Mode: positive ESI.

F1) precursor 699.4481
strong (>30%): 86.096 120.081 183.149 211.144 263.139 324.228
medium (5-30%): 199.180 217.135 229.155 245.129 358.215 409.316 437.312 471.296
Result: Small ions: 120.081 C8H10N+, 86.096 C5H12N+. Formula: undetermined. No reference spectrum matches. Retention 3.6 min.

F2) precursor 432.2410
strong (>30%): 81.070 [C6H9+] 86.096 [C5H12N+] 120.081 [C8H10N+] 123.117 [C9H15+] 240.105 [C12H18NO2S+ loss of C9H20O4] 293.210 [C18H29O3+ loss of C3H9NO3S] 304.120 [C13H22NO5S+ loss of C8H16O] 414.231 [C21H36NO5S+ loss of H2O] 432.238 [precursor]
medium (5-30%): 115.039 [C5H7O3+] 173.118 [C9H17O3+] 258.116 [C12H20NO3S+ loss of C9H18O3] 275.199 286.110 [C13H20NO4S+ loss of C8H18O2]
Result: Ion C21H38NO6S+, likely [M+H]+ of C21H37NO6S; structure open. This scan alone may not settle the call. Confidence 0.81. Retention 3.6 min.

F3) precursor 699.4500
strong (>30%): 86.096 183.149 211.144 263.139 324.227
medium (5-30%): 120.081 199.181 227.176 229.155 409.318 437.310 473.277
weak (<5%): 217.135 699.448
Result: Small ions: 120.081 C8H10N+, 86.096 C5H12N+. Formula: undetermined. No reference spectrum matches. Retention 3.5 min.

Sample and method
Source: Zea mays
Instrument: Q-Exactive
Study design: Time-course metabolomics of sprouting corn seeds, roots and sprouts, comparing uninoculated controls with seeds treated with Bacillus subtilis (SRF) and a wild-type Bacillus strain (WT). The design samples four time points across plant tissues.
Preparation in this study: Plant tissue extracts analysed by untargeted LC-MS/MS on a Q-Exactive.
Treatment: uninoculated control
Material: seed
Time: time point T2
Title: Corn Time Laps II
Tags: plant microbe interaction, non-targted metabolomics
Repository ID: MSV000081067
